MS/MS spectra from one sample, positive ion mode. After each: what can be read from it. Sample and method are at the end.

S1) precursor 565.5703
minor: 370.169 369.739 548.466
intermediate: 327.338 [C20H43N2O+] 281.294 [C18H37N2+] 311.316 309.323 [C20H41N2+] 536.660 283.290 299.308 [C18H39N2O+] 394.983 551.457 254.984 309.291 [C19H37N2O+] 485.396
dominant: 282.281 [C18H36NO+] 310.309 [C20H40NO+] 565.566 [C36H73N2O2+ (precursor)]
Annotation: [M+H]+ of C36H72N2O2; probably N-[2-(hexadecanoylamino)ethyl]octadecanamide, CCCCCCCCCCCCCCCCCC(=O)NCCNC(=O)CCCCCCCCCCCCCCC or a near isomer. Confidence 0.70. tR 8.6 min.
Ranked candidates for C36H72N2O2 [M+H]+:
  N-[2-(hexadecanoylamino)ethyl]octadecanamide, CCCCCCCCCCCCCCCCCC(=O)NCCNC(=O)CCCCCCCCCCCCCCC: 0.70
  not listed: 0.30

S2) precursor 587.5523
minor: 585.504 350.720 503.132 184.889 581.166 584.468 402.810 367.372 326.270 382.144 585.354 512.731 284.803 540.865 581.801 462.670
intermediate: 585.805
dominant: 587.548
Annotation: The ion is C36H72N2NaO2+. Another ion of the same compound would help confirm this. tR 8.6 min.

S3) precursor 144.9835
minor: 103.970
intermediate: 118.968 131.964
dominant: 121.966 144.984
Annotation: Ion formula probably C5H2N2NaS+. This scan alone may not settle the call. Much of the strong signal is not assigned to this ion. tR 8.6 min.

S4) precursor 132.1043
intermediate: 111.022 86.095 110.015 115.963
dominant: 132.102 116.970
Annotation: Ion C6H14NO2+, likely [M+H]+ of C6H13NO2; structure open. tR 8.8 min.

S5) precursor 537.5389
minor: 208.906 535.412 300.673 204.988 386.222 369.799 254.244 439.240 521.526 300.303 534.461 373.311
intermediate: 283.277 [C17H35N2O+] 299.309 [C18H39N2O+] 535.370
dominant: 282.278 [C18H36NO+] 537.538 [C34H69N2O2+ (precursor)] 281.299 [C18H37N2+]
Annotation: Tentatively N-[2-(hexadecanoylamino)ethyl]hexadecanamide, CCCCCCCCCCCCCCCC(=O)NCCNC(=O)CCCCCCCCCCCCCCC or a related isomer (C34H68N2O2, [M+H]+). This scan alone may not settle the call. Confidence 0.70. tR 8.8 min.
Ranked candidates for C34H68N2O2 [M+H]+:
  N-[2-(hexadecanoylamino)ethyl]hexadecanamide, CCCCCCCCCCCCCCCC(=O)NCCNC(=O)CCCCCCCCCCCCCCC: 0.70
  not listed: 0.30

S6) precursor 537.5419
minor: 153.141 284.289 300.309 107.084 254.248 326.267 240.158 358.757
intermediate: 281.296 [C18H37N2+] 299.305 [C18H39N2O+] 283.282
dominant: 282.279 [C18H36NO+] 537.535 [C34H69N2O2+ (precursor)]
Annotation: Tentatively N-[2-(hexadecanoylamino)ethyl]hexadecanamide, CCCCCCCCCCCCCCCC(=O)NCCNC(=O)CCCCCCCCCCCCCCC or a related isomer (C34H68N2O2, [M+H]+). Likely class: Fatty Acyls. Confidence 0.67. tR 8.9 min.
Ranked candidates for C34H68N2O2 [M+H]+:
  N-[2-(hexadecanoylamino)ethyl]hexadecanamide, CCCCCCCCCCCCCCCC(=O)NCCNC(=O)CCCCCCCCCCCCCCC: 0.67
  not listed: 0.33

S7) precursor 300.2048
minor: 284.759
intermediate: 159.124 89.061 [C4H9O2+] 184.893 142.080 283.295 284.170 [C11H26NO7+] 221.136 [C10H21O5+] 261.890 252.899 282.206 281.212 285.181
dominant: 283.176 [C12H27O7+]
Annotation: Ion formula probably C12H30NO7+. This scan alone may not settle the call. Confidence 0.56. tR 8.9 min.

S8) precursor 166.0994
minor: 149.041
intermediate: 139.060 126.077 125.070 [C6H9N2O+]
dominant: 124.086 [C6H10N3+] 166.097 [C8H12N3O+ (precursor)]
Annotation: Ion formula probably C8H12N3O+. This scan alone may not settle the call. Confidence 0.75. tR 8.9 min.

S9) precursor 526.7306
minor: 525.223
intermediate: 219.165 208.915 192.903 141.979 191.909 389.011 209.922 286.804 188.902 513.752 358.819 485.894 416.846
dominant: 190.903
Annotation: Likely inorganic or metal-containing ion. This scan alone may not settle the call. Confidence 0.74. tR 8.9 min.

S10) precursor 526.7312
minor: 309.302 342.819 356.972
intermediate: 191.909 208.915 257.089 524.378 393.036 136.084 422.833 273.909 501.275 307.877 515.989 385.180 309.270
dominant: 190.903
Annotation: Likely inorganic or metal-containing ion. This scan alone may not settle the call. Confidence 0.71. tR 9.0 min.

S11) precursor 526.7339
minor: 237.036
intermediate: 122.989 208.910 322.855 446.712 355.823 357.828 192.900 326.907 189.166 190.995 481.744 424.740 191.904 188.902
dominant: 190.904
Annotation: Likely inorganic or metal-containing ion. This scan alone may not settle the call. Confidence 0.67. tR 9.1 min.

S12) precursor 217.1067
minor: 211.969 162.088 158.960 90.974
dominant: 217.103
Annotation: Likely inorganic or metal-containing ion. This scan alone may not settle the call. Confidence 0.76. tR 9.1 min.

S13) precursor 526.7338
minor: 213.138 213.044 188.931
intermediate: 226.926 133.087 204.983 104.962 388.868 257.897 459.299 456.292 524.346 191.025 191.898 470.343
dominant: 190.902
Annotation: Likely inorganic or metal-containing ion. This scan alone may not settle the call. Confidence 0.54. tR 9.1 min.

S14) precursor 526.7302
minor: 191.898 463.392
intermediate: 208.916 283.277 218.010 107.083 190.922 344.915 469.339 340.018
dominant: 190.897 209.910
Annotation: Likely inorganic or metal-containing ion. This scan alone may not settle the call. Confidence 0.73. tR 9.1 min.

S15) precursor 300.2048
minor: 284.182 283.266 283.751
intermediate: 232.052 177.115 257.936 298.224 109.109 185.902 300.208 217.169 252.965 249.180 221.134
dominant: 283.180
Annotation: Losses from the precursor: NH3 to 283.180. Candidate ion formulas, none certain: C18H26N3O+, score 0.53. Top candidate: [M+H]+ of C18H25N3O. If C18H26N3O+: main product ions: 283.180 C18H23N2O+, 221.134 C17H17+, 217.169 C14H21N2+. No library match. tR 9.2 min.

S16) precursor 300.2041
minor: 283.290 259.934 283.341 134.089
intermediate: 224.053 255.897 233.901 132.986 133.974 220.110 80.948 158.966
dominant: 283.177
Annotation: Ion formula probably C12H30NO7+. This scan alone may not settle the call. tR 9.2 min.

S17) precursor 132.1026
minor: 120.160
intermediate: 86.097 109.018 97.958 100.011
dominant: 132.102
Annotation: Ion C6H14NO2+, likely [M+H]+ of C6H13NO2; structure open. tR 9.3 min.

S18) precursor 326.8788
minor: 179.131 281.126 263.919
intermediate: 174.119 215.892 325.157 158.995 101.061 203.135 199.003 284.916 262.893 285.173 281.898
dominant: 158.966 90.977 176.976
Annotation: Likely inorganic or metal-containing ion. This scan alone may not settle the call. Confidence 0.77. tR 9.3 min.

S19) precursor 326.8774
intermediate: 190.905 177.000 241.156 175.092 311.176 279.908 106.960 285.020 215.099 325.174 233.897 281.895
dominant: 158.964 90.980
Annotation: Likely inorganic or metal-containing ion. This scan alone may not settle the call. Confidence 0.77. tR 9.4 min.

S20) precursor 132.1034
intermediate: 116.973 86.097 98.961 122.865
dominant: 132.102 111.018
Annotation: Ion formula probably C6H14NO2+. This scan alone may not settle the call. tR 9.4 min.

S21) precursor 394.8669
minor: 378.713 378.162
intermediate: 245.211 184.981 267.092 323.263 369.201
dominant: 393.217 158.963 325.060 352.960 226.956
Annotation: Likely inorganic or metal-containing ion. This scan alone may not settle the call. Confidence 0.78. tR 9.6 min.

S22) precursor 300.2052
minor: 298.284 187.083 174.034
intermediate: 89.058 178.117 284.183 285.181 132.989 133.087 [C6H13O3+] 241.100
dominant: 283.176 [C12H27O7+]
Annotation: Ion formula probably C12H30NO7+. This scan alone may not settle the call. Confidence 0.56. tR 9.7 min.
Ranked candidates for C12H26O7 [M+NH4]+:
  Hexaethylene glycol, OCCOCCOCCOCCOCCOCCO: 0.45
  not listed: 0.55

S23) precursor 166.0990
intermediate: 80.951 125.084
dominant: 166.099 [C8H12N3O+ (precursor)] 124.088 [C6H10N3+]
Annotation: Ion C8H12N3O+, likely [M+H]+ of C8H11N3O; structure open. This scan alone may not settle the call. Confidence 0.83. tR 9.7 min.
Ranked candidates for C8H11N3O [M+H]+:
  N-(2,5-dimethylpyrimidin-4-yl)acetamide, CC(=O)Nc1nc(C)ncc1C (in silico): 0.06
  N-(2,6-dimethylpyrimidin-4-yl)acetamide, CC(=O)Nc1cc(C)nc(C)n1 (in silico): 0.05
  N-(4,6-dimethylpyrimidin-2-yl)acetamide, CC(=O)Nc1nc(C)cc(C)n1: 0.05
  not listed: 0.84

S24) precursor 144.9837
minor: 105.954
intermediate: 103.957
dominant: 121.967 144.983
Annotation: The ion is C5H2N2NaS+. This scan alone may not settle the call. Much of the strong signal is not assigned to this ion. tR 9.8 min.

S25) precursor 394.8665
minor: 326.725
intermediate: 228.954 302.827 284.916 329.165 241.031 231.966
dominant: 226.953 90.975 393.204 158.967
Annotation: Likely inorganic or metal-containing ion. Confidence 0.80. tR 9.8 min.

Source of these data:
Organism or sample type: Homo sapiens
MS platform: maXis
Study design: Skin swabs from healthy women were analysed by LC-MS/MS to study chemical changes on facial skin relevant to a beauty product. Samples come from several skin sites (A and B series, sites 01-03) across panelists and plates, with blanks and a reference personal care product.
Material: facial skin swab
Method: C18 reverse phase, ESI positive, maXis
Extract: ethanol-water 1:1
Clinical group: healthy
Study: Shiseido skin samples
